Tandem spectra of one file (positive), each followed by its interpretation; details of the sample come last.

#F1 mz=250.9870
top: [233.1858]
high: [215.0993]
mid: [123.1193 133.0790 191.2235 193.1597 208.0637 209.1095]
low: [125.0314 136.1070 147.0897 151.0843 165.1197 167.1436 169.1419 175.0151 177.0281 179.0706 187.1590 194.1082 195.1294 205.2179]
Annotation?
Reads as inorganic or metal-containing ion. A better scan would help confirm this. Estimated probability 0.78. Retention 4381 s.

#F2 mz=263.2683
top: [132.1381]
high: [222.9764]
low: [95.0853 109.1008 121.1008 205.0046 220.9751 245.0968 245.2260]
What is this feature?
Best ion formula, uncertain: C14H35N2O2+. Estimated probability 0.81. Retention 4381 s.
Assigned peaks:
- m/z 132.1381 C7H18NO+

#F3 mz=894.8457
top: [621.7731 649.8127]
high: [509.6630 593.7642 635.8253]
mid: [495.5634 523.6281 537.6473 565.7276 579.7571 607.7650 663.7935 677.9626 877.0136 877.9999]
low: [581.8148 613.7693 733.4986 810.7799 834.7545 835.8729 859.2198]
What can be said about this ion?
Best ion formula, uncertain: C56H112NO6+. Retention 4384 s.

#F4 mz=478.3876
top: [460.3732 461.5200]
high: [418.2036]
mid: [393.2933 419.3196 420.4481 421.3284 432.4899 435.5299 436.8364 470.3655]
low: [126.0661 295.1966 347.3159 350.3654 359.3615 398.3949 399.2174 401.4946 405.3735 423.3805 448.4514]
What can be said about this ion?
Best ion formula, uncertain: C29H52NO4+. Some main peaks are unassigned, so the spectrum may be mixed. Retention 4387 s.

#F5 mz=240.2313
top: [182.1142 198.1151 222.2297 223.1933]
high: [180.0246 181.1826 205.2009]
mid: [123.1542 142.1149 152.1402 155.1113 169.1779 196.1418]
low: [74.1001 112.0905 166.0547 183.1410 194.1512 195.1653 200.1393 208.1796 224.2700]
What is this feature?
Best ion formula, uncertain: C15H30NO+. Some main peaks are unassigned, so the spectrum may be mixed. Retention 4389 s.

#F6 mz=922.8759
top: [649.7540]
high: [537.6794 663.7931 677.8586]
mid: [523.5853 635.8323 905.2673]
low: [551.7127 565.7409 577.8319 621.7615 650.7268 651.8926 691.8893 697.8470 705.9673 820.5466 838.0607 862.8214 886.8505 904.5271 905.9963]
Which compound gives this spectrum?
Best ion formula, uncertain: C58H116NO6+. Retention 4418 s.

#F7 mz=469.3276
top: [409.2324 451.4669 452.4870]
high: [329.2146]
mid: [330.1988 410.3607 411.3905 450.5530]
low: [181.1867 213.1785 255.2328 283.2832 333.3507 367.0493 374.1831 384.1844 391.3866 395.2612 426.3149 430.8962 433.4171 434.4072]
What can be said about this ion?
Best ion formula, uncertain: C28H46NaO4+. Another ion of the same compound would help confirm this. Some main peaks are unassigned, so the spectrum may be mixed. Retention 4435 s.

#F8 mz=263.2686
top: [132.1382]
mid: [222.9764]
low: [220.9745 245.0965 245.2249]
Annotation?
Best ion formula, uncertain: C14H35N2O2+. Estimated probability 0.81. Retention 4444 s.
Assigned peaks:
- m/z 132.1382 C7H18NO+

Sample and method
Sample origin: Papio anubis
Instrument: LTQ Orbitrap Velos (Thermo Scientific)
Study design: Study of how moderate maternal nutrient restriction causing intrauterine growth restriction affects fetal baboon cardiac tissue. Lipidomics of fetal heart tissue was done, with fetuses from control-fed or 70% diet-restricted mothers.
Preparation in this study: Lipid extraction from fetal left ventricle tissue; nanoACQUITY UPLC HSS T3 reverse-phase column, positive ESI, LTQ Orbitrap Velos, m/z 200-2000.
Sample metadata: material: fetal cardiac tissue
Data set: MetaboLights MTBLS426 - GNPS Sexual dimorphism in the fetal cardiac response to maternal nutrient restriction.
